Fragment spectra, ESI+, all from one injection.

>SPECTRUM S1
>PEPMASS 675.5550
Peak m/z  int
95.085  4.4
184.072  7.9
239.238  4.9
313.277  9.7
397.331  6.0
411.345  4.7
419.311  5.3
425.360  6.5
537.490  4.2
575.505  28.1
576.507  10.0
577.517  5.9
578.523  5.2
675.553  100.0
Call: Tentative composition C40H76NaO6+. Confidence 0.64. RT 9.5 min.

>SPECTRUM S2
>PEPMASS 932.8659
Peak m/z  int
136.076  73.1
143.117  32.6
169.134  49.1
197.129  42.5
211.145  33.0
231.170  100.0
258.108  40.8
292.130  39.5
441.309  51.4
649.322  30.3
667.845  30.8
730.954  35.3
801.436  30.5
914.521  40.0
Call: Small ions: 169.134 C9H17N2O+, 136.076 C8H10NO+. RT 5.5 min.

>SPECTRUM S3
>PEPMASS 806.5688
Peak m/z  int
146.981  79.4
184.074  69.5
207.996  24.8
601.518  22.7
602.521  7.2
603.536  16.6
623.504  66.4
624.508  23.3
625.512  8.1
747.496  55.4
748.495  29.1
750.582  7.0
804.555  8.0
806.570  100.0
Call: Assigned ions: 747.496 C43H72O8P+, 601.518 C39H69O4+, 184.074 C5H15NO4P+. The ion is C46H81NO8P+. Confidence 0.95. RT 8.9 min.

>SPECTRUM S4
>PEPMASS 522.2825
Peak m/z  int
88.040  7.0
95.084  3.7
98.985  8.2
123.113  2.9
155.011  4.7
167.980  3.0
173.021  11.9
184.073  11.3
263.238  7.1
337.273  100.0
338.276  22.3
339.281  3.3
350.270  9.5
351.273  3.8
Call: Likely the lipid LPS 18:2 (C24H44NO9P, [M+H]+). Confidence 0.72. RT 6.7 min.

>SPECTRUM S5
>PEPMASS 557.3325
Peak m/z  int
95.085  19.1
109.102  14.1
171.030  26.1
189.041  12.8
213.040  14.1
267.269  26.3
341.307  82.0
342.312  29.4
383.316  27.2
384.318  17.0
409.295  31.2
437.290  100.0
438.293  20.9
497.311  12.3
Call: Ion C29H49O10+, likely [M+H]+ of C29H48O10; structure open. Confidence 0.85. RT 9.1 min.
Possible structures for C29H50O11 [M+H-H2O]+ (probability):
- CCCCCCCCCCCCCCCCCC(=O)OCC(O)COC(=O)C(OC(C)=O)C(OC(C)=O)C(=O)O (8%)
- CCCCCCCCCCCCCCCCCC(=O)OCC(CO)OC(=O)C(OC(C)=O)C(OC(C)=O)C(=O)O (4%)
- other (88%)

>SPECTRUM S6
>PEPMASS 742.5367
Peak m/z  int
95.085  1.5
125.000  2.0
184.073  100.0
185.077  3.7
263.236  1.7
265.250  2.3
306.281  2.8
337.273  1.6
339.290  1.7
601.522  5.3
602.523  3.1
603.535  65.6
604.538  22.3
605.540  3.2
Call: Tentative composition C41H77NO8P+. Confidence 0.57. RT 9.6 min.

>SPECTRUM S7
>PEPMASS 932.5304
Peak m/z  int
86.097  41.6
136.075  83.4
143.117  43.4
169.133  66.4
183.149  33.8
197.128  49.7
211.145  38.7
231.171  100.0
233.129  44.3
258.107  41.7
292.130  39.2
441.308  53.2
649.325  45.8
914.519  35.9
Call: Losses from the precursor: H2O to 914.519. Small ions: 86.097 C5H12N+. RT 5.5 min.

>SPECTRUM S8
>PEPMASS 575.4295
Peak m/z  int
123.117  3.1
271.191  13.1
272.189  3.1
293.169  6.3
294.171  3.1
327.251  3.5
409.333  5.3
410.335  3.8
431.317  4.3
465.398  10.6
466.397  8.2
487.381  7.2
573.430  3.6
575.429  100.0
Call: The ion is C33H60NaO6+. A better scan would help confirm this. RT 11.3 min.

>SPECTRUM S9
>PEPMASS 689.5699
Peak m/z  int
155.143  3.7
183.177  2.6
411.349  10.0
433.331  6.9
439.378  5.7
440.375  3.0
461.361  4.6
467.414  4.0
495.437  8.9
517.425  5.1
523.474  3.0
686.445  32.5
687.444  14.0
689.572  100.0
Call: The ion is C41H78NaO6+. RT 11.7 min.

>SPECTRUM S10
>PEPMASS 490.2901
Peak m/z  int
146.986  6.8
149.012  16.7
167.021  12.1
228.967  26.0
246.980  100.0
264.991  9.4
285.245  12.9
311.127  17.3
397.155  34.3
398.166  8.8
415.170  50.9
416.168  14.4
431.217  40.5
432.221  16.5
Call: Fragment formulas: 431.217 C19H37NaO7P+, 311.127 C12H24O7P+. Tentative composition C22H46NNaO7P+. RT 6.4 min.

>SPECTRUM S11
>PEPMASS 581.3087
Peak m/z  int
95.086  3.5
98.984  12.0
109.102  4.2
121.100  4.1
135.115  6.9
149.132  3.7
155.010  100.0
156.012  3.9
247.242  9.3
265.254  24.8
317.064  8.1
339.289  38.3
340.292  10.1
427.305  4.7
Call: Tentatively the lipid LPI 18:1 (C27H51O12P, [M+H-H2O]+). Confidence 0.54. RT 6.9 min.

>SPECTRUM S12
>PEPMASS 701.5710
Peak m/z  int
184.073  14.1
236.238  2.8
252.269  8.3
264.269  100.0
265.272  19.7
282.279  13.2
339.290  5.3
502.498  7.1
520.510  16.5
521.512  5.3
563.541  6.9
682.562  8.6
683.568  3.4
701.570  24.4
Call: Tentatively the lipid HexCer 34:1;O2 (C40H77NO8, [M+H]+). The selected precursor is its M+1 isotope peak. Confidence 0.61. RT 10.4 min.

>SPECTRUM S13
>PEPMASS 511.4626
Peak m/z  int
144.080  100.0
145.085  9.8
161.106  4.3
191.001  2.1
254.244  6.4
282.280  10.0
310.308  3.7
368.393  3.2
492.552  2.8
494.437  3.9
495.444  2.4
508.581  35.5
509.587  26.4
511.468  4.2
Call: Main product ions: 282.280 C18H36NO+, 144.080 C10H10N+. [M+H]+ of C34H58N2O; probably tryptamine-C24:0, CCCCCCCCCCCCCCCCCCCCCCCC(=O)NCCc1c[nH]c2ccccc12 or a near isomer. Class: Indoles and derivatives. Confidence 0.81. RT 11.2 min.
Possible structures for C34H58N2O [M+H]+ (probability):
- tryptamine-C24:0, CCCCCCCCCCCCCCCCCCCCCCCC(=O)NCCc1c[nH]c2ccccc12 (81%)
- other (19%)

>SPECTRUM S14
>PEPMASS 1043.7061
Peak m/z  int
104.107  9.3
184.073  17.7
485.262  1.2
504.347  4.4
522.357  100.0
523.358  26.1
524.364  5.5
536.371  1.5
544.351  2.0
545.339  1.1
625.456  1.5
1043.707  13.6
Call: Fragments: 184.073 C5H15NO4P+, 104.107 C5H14NO+. The ion is C52H105N2O14P2+. Some main peaks are unassigned, so the spectrum may be mixed. RT 7.2 min.

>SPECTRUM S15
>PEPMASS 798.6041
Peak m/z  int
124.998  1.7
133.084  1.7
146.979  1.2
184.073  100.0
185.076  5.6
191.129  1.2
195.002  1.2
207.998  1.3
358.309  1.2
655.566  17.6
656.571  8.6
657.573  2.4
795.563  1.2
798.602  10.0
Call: Tentative composition C45H85NO8P+. Confidence 0.89. RT 10.3 min.

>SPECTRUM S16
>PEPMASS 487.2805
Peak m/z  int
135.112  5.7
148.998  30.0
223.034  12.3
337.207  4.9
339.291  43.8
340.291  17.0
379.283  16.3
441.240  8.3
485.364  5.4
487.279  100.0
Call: The ion is C23H45NaO7P+. This ion alone may not settle the call. RT 8.0 min.

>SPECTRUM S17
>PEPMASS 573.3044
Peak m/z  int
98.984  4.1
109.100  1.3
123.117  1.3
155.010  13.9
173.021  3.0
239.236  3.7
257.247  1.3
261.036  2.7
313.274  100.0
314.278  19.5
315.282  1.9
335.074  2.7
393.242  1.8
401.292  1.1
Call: Likely the lipid LPI 16:0 (C25H49O12P, [M+H]+). Confidence 0.90. RT 6.7 min.

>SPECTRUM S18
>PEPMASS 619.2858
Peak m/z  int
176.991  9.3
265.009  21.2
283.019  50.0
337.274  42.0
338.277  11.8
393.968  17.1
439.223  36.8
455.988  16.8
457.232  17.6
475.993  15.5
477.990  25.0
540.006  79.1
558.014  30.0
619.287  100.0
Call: Fragments: 439.223 C21H37NaO6P+, 337.274 C21H37O3+. The ion is C27H49NaO12P+. RT 6.6 min.

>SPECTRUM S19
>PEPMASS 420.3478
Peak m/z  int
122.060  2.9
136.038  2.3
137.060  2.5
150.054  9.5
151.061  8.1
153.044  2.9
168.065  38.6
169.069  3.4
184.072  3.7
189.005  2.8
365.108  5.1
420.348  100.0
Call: Small ions: 137.060 C8H9O2+, 122.060 C7H8NO+. RT 9.4 min.

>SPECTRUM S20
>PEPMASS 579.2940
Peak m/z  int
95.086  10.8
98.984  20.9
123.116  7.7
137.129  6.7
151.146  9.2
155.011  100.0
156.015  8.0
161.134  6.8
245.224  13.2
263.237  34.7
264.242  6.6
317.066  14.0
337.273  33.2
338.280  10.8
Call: Tentative composition C27H48O11P+. Confidence 0.80. RT 6.6 min.

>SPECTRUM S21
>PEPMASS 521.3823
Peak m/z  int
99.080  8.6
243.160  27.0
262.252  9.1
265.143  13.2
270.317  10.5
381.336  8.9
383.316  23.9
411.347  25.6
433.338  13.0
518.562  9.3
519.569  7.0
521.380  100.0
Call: Ion C29H54NaO6+, likely [M+Na]+ of C29H54O6; structure open. A better scan would help confirm this. Confidence 0.90. RT 10.8 min.

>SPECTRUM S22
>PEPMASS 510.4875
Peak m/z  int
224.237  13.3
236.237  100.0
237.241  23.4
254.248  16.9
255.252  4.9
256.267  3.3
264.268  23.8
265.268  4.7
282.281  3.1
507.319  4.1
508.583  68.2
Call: Peaks explained: 264.268 C18H34N+, 254.248 C16H32NO+, 236.237 C16H30N+. Likely the lipid Cer 32:1;O2 (C32H63NO3, [M+H]+). Confidence 0.71. RT 10.8 min.

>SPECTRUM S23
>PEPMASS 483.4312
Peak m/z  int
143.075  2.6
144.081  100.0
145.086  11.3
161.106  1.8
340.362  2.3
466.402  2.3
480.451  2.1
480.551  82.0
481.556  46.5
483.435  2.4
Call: Tentatively Tryptamide 482.4, CCCCCCCCCCCCCCCCCCCCCC(=O)NCCc1c[nH]c2ccccc12 or a related isomer (C32H54N2O, [M+H]+). Some main peaks are unassigned, so the spectrum may be mixed. RT 10.7 min.

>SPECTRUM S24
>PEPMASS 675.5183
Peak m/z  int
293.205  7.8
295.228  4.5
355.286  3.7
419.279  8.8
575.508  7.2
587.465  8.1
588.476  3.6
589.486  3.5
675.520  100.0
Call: The ion is C39H72NaO7+. A better scan would help confirm this. RT 11.7 min.

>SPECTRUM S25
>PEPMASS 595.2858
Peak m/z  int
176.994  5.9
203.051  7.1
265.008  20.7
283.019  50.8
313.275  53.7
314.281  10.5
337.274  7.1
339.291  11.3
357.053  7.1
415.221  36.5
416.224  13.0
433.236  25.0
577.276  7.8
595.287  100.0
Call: Main product ions: 415.221 C19H37NaO6P+, 313.275 C19H37O3+. Likely the lipid LPI 16:0 (C25H49O12P, [M+Na]+). Confidence 0.82. RT 6.8 min.

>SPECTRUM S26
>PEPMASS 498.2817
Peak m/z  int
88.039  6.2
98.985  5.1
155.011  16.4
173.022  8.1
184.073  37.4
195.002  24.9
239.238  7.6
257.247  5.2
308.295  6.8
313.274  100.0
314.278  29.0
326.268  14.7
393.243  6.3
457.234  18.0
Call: Likely the lipid LPS 16:0 (C22H44NO9P, [M+H]+). Confidence 0.72. RT 6.9 min.

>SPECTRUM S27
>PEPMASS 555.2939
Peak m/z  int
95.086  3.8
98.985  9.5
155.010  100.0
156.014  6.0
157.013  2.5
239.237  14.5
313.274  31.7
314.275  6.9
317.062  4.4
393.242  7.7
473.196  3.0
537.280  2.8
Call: Likely the lipid LPI 16:0 (C25H49O12P, [M+H-H2O]+). Confidence 0.74. RT 6.8 min.

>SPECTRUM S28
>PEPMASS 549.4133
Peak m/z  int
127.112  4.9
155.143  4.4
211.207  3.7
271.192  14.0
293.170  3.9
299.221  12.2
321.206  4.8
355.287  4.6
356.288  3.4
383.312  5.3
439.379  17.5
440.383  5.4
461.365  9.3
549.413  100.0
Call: Main product ions: 439.379 C27H51O4+, 299.221 C17H31O4+, 155.143 C10H19O+, 127.112 C8H15O+. Tentative composition C31H58NaO6+. RT 11.3 min.

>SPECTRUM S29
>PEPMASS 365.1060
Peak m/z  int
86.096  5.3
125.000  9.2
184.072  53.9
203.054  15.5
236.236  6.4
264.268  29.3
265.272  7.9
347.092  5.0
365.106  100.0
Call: Losses from the precursor: C6H10O5 to 203.054. Small ions: 86.096 C5H12N+. RT 9.5 min.

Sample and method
Source given for the study: food metagenome
Mass spectrometer: maXis
Sample metadata: material: nesquik chocolate milk; method: dilution 1x
Dataset: GFOP - subsets - Qemistree
Keywords: food, global foodomics
